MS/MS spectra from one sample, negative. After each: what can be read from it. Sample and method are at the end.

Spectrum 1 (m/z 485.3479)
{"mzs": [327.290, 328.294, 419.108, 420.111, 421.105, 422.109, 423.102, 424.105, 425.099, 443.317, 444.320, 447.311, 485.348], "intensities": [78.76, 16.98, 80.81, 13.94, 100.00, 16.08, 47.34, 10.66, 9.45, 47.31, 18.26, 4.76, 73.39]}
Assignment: The ion is C27H49O7-. This scan alone may not settle the call. Some main peaks are unassigned, so the spectrum may be mixed.

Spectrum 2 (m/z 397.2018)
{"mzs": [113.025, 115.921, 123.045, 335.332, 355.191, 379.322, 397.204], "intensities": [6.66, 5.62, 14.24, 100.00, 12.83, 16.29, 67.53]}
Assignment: Best ion formula, uncertain: C24H29O5-. The call may need more than this one scan.

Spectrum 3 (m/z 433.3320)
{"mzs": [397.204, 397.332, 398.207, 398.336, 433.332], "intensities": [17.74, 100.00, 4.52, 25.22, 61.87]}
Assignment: The ion is C27H45O4-.

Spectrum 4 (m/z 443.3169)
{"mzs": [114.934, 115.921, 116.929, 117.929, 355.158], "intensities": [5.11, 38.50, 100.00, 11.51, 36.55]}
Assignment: The ion is C28H43O4-. This scan alone may not settle the call. Some main peaks are unassigned, so the spectrum may be mixed.

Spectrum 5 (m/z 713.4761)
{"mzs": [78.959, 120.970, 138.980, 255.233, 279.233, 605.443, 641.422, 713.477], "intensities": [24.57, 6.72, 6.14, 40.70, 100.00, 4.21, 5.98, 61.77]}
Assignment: Ion C39H70O9P-, likely [M-H]- of C39H71O9P; structure open. Class: Glycerophospholipids. Confidence 0.75.
Fragment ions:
78.959 O3P-
120.970 C2H2O4P-
138.980 C2H4O5P-
255.233 C16H31O2-
279.233 C18H31O2-
713.477 C39H70O9P- precursor

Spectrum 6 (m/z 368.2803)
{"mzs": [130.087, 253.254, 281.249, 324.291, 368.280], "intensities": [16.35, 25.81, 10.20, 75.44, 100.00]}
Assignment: Ion C21H38NO4-, likely [M-H]- of C21H39NO4; structure open. Confidence 0.79.
Fragment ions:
130.087 C6H12NO2-
253.254 C17H33O-
281.249 C18H33O2- (C3H5NO2 lost)
324.291 C20H38NO2- (CO2 lost)
368.280 C21H38NO4- precursor

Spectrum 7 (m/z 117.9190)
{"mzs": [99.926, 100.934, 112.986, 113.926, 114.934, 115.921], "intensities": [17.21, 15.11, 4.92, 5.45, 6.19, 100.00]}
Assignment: Likely inorganic or metal-containing ion. Confidence 0.80.

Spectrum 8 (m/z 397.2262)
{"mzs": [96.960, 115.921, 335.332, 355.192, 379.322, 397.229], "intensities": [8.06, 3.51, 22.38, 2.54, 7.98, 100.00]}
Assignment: The ion is C18H37O7S-. This scan alone may not settle the call.
